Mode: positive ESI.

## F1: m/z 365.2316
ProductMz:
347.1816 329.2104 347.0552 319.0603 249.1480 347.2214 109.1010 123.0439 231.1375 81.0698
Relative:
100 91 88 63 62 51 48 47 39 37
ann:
- [C21H29O3+ (2 H2O lost)] - - [C15H21O3+ (C6H12O2 lost)] [C21H31O4+ (H2O lost)] [C8H13+] [C7H7O2+] [C15H19O2+ (C6H14O3 lost)] [C6H9+]
Annotation: C21H33O5+; most likely C21H32O5 as [M+H]+. No structure assigned. (p = 0.90). Eluted at 4.4 min.

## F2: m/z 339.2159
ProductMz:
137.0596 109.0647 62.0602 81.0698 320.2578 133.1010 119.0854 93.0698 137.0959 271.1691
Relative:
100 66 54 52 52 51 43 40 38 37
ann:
[C8H9O2+] [C7H9O+] - [C6H9+] - [C10H13+] [C9H11+] [C7H9+] [C9H13O+] [C18H23O2+ (CH8O3 lost)]
Annotation: C19H31O5+; most likely C19H30O5 as [M+H]+. No structure assigned. (p = 0.76). Eluted at 4.4 min.

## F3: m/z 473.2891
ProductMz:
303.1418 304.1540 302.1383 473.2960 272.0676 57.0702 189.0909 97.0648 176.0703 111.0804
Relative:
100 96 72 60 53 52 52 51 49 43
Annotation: Small ions: 111.0804 C7H11O+, 97.0648 C6H9O+, 57.0702 C4H9+. Eluted at 4.4 min.

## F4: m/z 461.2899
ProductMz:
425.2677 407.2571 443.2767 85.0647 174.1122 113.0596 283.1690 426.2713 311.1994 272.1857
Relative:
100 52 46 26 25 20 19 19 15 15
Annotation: Small ions: 174.1122 C8H16NO3+, 113.0596 C6H9O2+, 85.0647 C5H9O+. Eluted at 4.4 min.

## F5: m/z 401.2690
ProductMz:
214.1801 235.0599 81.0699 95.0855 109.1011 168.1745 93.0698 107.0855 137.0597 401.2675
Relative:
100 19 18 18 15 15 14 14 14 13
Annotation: Ion formula probably C25H37O4+. Eluted at 4.4 min.

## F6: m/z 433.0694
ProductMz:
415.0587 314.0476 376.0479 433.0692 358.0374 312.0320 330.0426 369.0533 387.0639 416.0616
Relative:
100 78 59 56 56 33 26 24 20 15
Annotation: Reads as iron adduct ion (FeC18H21N2O7+). (p = 0.57). Eluted at 4.4 min.

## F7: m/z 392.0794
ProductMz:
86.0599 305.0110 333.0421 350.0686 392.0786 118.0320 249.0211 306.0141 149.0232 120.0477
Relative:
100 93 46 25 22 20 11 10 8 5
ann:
[C4H8NO+] [C14H9O6S+ (C4H9NO lost)] [C16H13O6S+ (C2H5NO lost)] [C16H16NO6S+ (C2H2O lost)] [C18H18NO7S+ precursor] [C4H8NOS+] [C12H9O4S+ (C6H9NO3 lost)] - [C8H5O3+] [C4H10NOS+]
Annotation: C18H18NO7S+; most likely C18H17NO7S as [M+H]+. No structure assigned. (p = 0.76). Eluted at 4.4 min.

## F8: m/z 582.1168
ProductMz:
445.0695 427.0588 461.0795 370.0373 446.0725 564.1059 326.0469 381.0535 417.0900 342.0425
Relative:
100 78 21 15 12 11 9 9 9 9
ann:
[C20H17N2O8S+ (C7H7NO2 lost)] [C20H15N2O7S+ (C7H9NO3 lost)] [C24H17N2O6S+ (C3H7NO4 lost)] [C18H12NO6S+] - [C27H22N3O9S+ (H2O lost)] [C17H12NO4S+] [C19H13N2O5S+] [C23H17N2O4S+ (C4H7NO6 lost)] [C17H12NO5S+]
Annotation: Ion formula probably C27H24N3O10S+. (p = 0.77). Eluted at 4.5 min.

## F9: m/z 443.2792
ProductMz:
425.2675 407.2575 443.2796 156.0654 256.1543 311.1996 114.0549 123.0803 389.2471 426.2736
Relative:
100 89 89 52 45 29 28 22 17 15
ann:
[C27H37O4+ (H2O lost)] [C27H35O3+ (2 H2O lost)] [C27H39O5+ precursor] - - [C21H27O2+ (C6H12O3 lost)] - [C8H11O+] [C27H33O2+ (3 H2O lost)] -
Annotation: Composition C27H39O5+; not identified further. A better scan would help confirm this. (p = 0.98). Eluted at 4.5 min.

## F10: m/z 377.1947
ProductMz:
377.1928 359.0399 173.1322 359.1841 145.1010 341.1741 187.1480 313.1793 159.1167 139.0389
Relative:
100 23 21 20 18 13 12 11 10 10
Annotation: Neutral losses: H2O to 359.1841, 2 H2O to 341.1741, CH2O2 + H2O to 313.1793. Small ions: 173.1322 C13H17+, 159.1167 C12H15+, 145.1010 C11H13+, 139.0389 C7H7O3+. Eluted at 4.5 min.

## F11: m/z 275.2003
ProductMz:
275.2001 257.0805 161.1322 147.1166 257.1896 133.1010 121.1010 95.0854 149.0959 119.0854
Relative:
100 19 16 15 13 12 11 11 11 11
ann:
[C18H27O2+ precursor] - [C12H17+ (C6H10O2 lost)] [C11H15+ (C7H12O2 lost)] [C18H25O+ (H2O lost)] [C10H13+ (C8H14O2 lost)] - [C7H11+ (C11H16O2 lost)] [C10H13O+ (C8H14O lost)] [C9H11+ (C9H16O2 lost)]
Annotation: Composition C18H27O2+; not identified further. Likely class: Fatty Acyls. (p = 1.00). Eluted at 4.5 min.

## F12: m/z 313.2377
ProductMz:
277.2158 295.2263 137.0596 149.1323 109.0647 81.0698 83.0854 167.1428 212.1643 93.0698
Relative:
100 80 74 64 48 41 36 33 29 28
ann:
[C18H29O2+ (2 H2O lost)] [C18H31O3+ (H2O lost)] [C8H9O2+ (C10H24O2 lost)] [C11H17+ (C7H16O4 lost)] [C7H9O+] [C6H9+] [C6H11+] [C11H19O+ (C7H14O3 lost)] - [C7H9+]
Annotation: C18H33O4+; most likely C18H32O4 as [M+H]+. No structure assigned. (p = 0.71). Eluted at 4.5 min.

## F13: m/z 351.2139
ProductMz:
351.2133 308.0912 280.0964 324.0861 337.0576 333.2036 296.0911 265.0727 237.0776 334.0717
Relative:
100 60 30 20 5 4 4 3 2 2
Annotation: Composition C18H32NaO5+; not identified further. A better scan would help confirm this. Some main peaks are unassigned, so the spectrum may be mixed. Eluted at 4.5 min.

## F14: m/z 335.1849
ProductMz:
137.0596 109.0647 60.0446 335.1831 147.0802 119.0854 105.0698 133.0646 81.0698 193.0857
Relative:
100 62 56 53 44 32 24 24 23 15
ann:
[C8H9O2+ (C11H18O3 lost)] [C7H9O+] - [C19H27O5+ precursor] [C10H11O+ (C9H16O4 lost)] [C9H11+] [C8H9+] [C9H9O+] [C6H9+] [C11H13O3+ (C8H14O2 lost)]
Annotation: C19H27O5+; most likely C19H26O5 as [M+H]+. No structure assigned. (p = 0.80). Eluted at 4.6 min.

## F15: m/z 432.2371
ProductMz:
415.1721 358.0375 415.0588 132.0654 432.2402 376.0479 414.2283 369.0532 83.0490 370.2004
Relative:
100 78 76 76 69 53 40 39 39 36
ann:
- - - [C5H10NO3+] [C24H34NO6+ precursor] - [C24H32NO5+ (H2O lost)] - [C5H7O+] [C22H28NO4+ (C2H6O2 lost)]
Annotation: Ion formula probably C24H34NO6+. A better scan would help confirm this. (p = 0.84). Eluted at 4.7 min.

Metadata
Sample origin: Alternaria
MS platform: Q Exactive
Preparation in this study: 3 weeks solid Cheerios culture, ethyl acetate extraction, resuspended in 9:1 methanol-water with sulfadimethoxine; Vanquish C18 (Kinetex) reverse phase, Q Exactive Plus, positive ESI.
Material: fungal culture extract
Time: 3 weeks
Extract: ethyl acetate
Method: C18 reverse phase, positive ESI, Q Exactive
Dataset: Chemical and Genetic Fungal Diversity
Tags: LCMS, ALTERNARIA
